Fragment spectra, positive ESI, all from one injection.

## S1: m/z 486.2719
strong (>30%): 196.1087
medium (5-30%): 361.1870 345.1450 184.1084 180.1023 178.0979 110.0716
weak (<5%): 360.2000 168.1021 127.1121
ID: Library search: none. Formula candidates: C25H36N5O5+ 0.30. Small ions: 110.0716 C5H8N3+. It comes off at 3.3 min.

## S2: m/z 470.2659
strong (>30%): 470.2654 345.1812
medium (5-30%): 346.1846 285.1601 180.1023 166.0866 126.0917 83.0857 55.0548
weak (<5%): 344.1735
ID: Best ion formula, uncertain: C26H36N3O5+. Possibly formed in the source. It comes off at 3.3 min.
Fragment ions: m/z 55.0548 C4H7+ | m/z 83.0857 C6H11+ | m/z 126.0917 C7H12NO+ | m/z 166.0866 C9H12NO2+ | m/z 180.1023 C10H14NO2+ | m/z 285.1601 C17H21N2O2+ (C9H15NO3 lost) | m/z 345.1812 C19H25N2O4+ (C7H11NO lost) | m/z 470.2654 C26H36N3O5+ (precursor)

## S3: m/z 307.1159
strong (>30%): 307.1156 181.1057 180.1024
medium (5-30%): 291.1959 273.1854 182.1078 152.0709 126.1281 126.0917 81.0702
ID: The ion is C14H20NaO6+. This ion alone may not settle the call. It comes off at 3.3 min.

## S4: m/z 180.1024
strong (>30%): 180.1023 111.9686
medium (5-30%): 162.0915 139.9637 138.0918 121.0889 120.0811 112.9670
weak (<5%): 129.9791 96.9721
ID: The ion is C10H14NO2+. It comes off at 3.3 min.

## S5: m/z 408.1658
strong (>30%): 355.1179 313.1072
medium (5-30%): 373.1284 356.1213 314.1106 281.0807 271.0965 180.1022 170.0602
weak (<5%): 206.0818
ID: Tentatively COc1cc(CCC(=O)O)cc(-c2cc(CCC(=O)O)cc(OC)c2O)c1O (C20H22O8, [M+NH4]+). Likely class: Phenylpropanoic acids. It comes off at 3.3 min.
Fragment ions: m/z 170.0602 C11H8NO+ | m/z 180.1022 C10H14NO2+ | m/z 206.0818 C11H12NO3+ | m/z 271.0965 C16H15O4+ (C4H11NO4 lost) | m/z 281.0807 C17H13O4+ (C3H13NO4 lost) | m/z 313.1072 C18H17O5+ (C2H9NO3 lost) | m/z 355.1179 C20H19O6+ (2 H2O + NH3 lost) | m/z 373.1284 C20H21O7+ (H2O + NH3 lost)
Chance of each structure for C20H22O8 [M+NH4]+: COc1cc(CCC(=O)O)cc(-c2cc(CCC(=O)O)cc(OC)c2O)c1O, p=0.64 | something else, p=0.36

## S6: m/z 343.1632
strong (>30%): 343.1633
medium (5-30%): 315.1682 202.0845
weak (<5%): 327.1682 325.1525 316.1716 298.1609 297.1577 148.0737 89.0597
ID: C17H24N2NaO4+; most likely C17H24N2O4 as [M+Na]+. No structure assigned. It comes off at 3.3 min.
Fragment ions: m/z 148.0737 C7H11NNaO+ (C10H13NO3 lost) | m/z 202.0845 C10H13NNaO2+ (C7H11NO2 lost) | m/z 297.1577 C16H22N2NaO2+ (CH2O2 lost) | m/z 315.1682 C16H24N2NaO3+ (CO lost) | m/z 325.1525 C17H22N2NaO3+ (H2O lost) | m/z 343.1633 C17H24N2NaO4+ (precursor)

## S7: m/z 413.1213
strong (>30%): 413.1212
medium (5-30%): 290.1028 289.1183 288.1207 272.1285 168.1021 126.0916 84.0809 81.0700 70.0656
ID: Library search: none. No confident formula. Small ions: 126.0916 C7H12NO+, 84.0809 C5H10N+, 81.0700 C6H9+, 70.0656 C4H8N+. Possible markers: 84.0809 (lysine or pipecolate immonium), 70.0656 (proline immonium). It comes off at 3.3 min.

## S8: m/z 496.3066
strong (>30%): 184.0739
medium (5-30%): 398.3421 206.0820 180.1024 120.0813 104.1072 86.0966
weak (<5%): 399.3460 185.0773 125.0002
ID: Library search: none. No confident formula. Small ions: 120.0813 C8H10N+, 104.1072 C5H14NO+, 86.0966 C5H12N+. Possible markers: 104.1072 (choline). It comes off at 3.3 min.

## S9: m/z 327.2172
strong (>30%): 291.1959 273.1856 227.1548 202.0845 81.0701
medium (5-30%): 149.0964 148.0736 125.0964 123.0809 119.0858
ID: C18H31O5+; most likely C18H30O5 as [M+H]+. No structure assigned. It comes off at 3.3 min.
Fragment ions: m/z 81.0701 C6H9+ | m/z 119.0858 C9H11+ | m/z 123.0809 C8H11O+ | m/z 125.0964 C8H13O+ | m/z 149.0964 C10H13O+ (C8H18O4 lost) | m/z 273.1856 C18H25O2+ (3 H2O lost) | m/z 291.1959 C18H27O3+ (2 H2O lost)

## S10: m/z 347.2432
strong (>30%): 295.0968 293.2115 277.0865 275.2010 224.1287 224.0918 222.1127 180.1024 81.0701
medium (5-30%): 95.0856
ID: C18H35O6+; most likely C18H34O6 as [M+H]+. No structure assigned. It comes off at 3.3 min.
Fragment ions: m/z 81.0701 C6H9+ | m/z 95.0856 C7H11+ | m/z 275.2010 C18H27O2+ (H8O4 lost) | m/z 293.2115 C18H29O3+ (3 H2O lost)

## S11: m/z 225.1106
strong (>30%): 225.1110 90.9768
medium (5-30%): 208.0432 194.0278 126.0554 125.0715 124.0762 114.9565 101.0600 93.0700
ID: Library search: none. No confident formula. Small ions: 101.0600 C5H9O2+, 93.0700 C7H9+. It comes off at 3.3 min.

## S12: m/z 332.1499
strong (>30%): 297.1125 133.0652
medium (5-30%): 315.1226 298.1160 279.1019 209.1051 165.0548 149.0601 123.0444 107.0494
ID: C18H22NO5+; most likely C18H18O5 as [M+NH4]+. No structure assigned. Likely class: Furanoid lignans. It comes off at 3.3 min.
Fragment ions: m/z 107.0494 C7H7O+ | m/z 123.0444 C7H7O2+ | m/z 133.0652 C9H9O+ (C9H13NO4 lost) | m/z 149.0601 C9H9O2+ (C9H13NO3 lost) | m/z 165.0548 C9H9O3+ (C9H13NO2 lost) | m/z 209.1051 C11H15NO3+• | m/z 279.1019 C18H15O3+ (2 H2O + NH3 lost) | m/z 297.1125 C18H17O4+ (H2O + NH3 lost) | m/z 315.1226 C18H19O5+ (NH3 lost)
Chance of each structure for C18H18O5 [M+NH4]+: 5-Hydroxyenterolactone, O=C1OCC(Cc2cccc(O)c2)C1Cc1cc(O)cc(O)c1, p=0.16 | 4-Hydroxyenterolactone, O=C1OCC(Cc2cccc(O)c2)C1Cc1ccc(O)c(O)c1, p=0.09 | 2-Hydroxyenterolactone, O=C1OCC(Cc2cccc(O)c2)C1Cc1cccc(O)c1O, p=0.04 | something else, p=0.71

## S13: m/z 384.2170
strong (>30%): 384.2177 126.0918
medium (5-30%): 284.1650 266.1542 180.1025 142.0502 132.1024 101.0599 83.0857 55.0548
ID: Best ion formula, uncertain: C23H30NO4+. It comes off at 3.3 min.
Fragment ions: m/z 55.0548 C4H7+ | m/z 83.0857 C6H11+ | m/z 101.0599 C5H9O2+ | m/z 126.0918 C7H12NO+ | m/z 132.1024 C6H14NO2+ | m/z 142.0502 C6H8NO3+ | m/z 180.1025 C10H14NO2+ | m/z 266.1542 C18H20NO+ (C5H10O3 lost) | m/z 284.1650 C18H22NO2+ (C5H8O2 lost) | m/z 384.2177 C23H30NO4+ (precursor)

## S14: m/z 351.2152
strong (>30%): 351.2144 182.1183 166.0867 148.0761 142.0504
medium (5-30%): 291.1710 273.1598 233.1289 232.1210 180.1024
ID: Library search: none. No confident formula. Small ions: 142.0504 C6H8NO3+. It comes off at 3.3 min.

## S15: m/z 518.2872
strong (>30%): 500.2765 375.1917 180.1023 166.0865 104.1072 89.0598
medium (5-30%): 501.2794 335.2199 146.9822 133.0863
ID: Best ion formula, uncertain: C23H46NNaO8P+. This ion alone may not settle the call. It comes off at 3.4 min.
Fragment ions: m/z 89.0598 C4H9O2+ | m/z 104.1072 C5H14NO+ | m/z 133.0863 C6H13O3+ | m/z 146.9822 C2H5NaO4P+ | m/z 166.0865 C9H12NO2+ | m/z 180.1023 C10H14NO2+ | m/z 335.2199 C18H32NaO4+ (C5H14NO4P lost) | m/z 375.1917 C16H33NaO6P+ (C7H13NO2 lost) | m/z 500.2765 C23H44NNaO7P+ (H2O lost)

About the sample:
Source: Homo sapiens
Instrument: Q Exactive
Sample metadata: method: Q Exactive, C18 reverse phase, positive mode; extract: methanol-water (1:1); material: feces; material form: aqueous; treatment: vegan diet
Title: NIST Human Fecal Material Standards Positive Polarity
